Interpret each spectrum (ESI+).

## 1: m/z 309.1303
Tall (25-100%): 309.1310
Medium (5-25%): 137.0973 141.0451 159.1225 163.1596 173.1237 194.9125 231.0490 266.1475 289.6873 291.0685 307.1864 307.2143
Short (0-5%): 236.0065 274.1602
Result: Tentative composition C14H22NaO6+. Another ion of the same compound would help confirm this. Retention 397 s.

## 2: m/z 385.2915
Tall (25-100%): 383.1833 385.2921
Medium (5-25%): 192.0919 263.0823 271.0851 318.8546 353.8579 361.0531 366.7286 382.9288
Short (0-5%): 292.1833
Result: Tentative composition C20H42NaO5+. Another ion of the same compound would help confirm this. Some main peaks are unassigned, so the spectrum may be mixed. Retention 405 s.

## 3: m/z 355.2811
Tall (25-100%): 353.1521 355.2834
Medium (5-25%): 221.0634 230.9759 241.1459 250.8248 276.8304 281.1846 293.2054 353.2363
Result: Tentative composition C21H39O4+. A better scan would help confirm this. Retention 406 s.

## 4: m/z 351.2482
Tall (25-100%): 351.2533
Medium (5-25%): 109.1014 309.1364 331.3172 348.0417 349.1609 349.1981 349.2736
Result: Composition C19H36NaO4+; not identified further. Another ion of the same compound would help confirm this. Retention 406 s.

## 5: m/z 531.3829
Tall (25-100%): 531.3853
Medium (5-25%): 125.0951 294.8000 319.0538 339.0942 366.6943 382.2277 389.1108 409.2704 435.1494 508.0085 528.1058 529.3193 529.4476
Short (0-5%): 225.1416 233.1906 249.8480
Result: Tentative composition C27H56NaO8+. Another ion of the same compound would help confirm this. Some main peaks are unassigned, so the spectrum may be mixed. Retention 406 s.

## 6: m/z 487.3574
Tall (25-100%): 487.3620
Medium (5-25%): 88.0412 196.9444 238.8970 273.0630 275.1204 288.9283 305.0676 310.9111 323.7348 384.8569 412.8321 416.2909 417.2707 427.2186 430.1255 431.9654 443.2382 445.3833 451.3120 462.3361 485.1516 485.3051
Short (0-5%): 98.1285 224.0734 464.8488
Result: Composition C25H52NaO7+; not identified further. Another ion of the same compound would help confirm this. Some main peaks are unassigned, so the spectrum may be mixed. Retention 407 s.

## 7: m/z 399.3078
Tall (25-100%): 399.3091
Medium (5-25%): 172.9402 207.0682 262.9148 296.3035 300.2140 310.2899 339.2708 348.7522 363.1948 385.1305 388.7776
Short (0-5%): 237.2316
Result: Tentative composition C21H44NaO5+. Another ion of the same compound would help confirm this. Retention 407 s.

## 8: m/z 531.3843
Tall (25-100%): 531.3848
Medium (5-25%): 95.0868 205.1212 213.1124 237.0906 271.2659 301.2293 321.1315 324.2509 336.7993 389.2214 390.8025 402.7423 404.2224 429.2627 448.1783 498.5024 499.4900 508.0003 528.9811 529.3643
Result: Tentative composition C27H56NaO8+. Another ion of the same compound would help confirm this. Retention 407 s.

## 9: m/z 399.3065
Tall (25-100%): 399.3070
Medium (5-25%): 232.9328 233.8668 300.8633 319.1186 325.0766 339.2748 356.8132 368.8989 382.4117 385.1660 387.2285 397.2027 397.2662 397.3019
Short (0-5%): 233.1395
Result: Tentative composition C21H44NaO5+. Another ion of the same compound would help confirm this. Some main peaks are unassigned, so the spectrum may be mixed. Retention 408 s.

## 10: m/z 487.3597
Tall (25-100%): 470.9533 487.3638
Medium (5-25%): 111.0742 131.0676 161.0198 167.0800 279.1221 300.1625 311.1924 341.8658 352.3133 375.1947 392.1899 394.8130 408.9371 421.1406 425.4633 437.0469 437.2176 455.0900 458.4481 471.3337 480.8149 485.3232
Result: Tentative composition C25H52NaO7+. Another ion of the same compound would help confirm this. Some main peaks are unassigned, so the spectrum may be mixed. Retention 409 s.

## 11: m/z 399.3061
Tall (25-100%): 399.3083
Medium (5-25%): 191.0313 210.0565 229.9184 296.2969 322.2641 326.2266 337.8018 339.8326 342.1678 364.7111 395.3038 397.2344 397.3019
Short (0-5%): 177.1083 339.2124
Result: Tentative composition C21H44NaO5+. Another ion of the same compound would help confirm this. Retention 410 s.

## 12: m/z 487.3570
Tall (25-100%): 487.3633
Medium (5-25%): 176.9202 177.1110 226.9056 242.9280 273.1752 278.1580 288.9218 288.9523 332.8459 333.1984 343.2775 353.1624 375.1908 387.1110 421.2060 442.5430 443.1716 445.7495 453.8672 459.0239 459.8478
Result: Tentative composition C25H52NaO7+. Another ion of the same compound would help confirm this. Some main peaks are unassigned, so the spectrum may be mixed. Retention 410 s.

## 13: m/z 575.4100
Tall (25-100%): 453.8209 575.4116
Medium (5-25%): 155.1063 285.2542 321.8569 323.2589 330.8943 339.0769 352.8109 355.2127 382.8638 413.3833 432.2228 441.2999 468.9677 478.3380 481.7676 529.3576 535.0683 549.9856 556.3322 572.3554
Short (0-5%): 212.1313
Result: Tentative composition C29H60NaO9+. Another ion of the same compound would help confirm this. Some main peaks are unassigned, so the spectrum may be mixed. Retention 412 s.

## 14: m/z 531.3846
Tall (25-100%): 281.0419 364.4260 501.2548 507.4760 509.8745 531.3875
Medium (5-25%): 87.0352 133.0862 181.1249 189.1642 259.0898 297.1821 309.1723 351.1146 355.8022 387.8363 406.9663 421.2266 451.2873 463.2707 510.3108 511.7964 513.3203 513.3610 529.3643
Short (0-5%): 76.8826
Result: Tentative composition C27H56NaO8+. Another ion of the same compound would help confirm this. Some main peaks are unassigned, so the spectrum may be mixed. Retention 413 s.

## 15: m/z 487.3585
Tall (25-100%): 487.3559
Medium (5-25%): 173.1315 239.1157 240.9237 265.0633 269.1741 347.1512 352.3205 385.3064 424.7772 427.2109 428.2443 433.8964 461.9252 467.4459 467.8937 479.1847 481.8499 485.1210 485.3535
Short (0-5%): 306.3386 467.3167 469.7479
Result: Tentative composition C25H52NaO7+. Another ion of the same compound would help confirm this. Retention 415 s.

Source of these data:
Species: Homo sapiens
Acquired on: maXis
Method: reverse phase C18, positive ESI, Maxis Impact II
Material: skin swab, lower back
Time: Week 6
Clinical group: healthy
Study: Lululemon clothes study
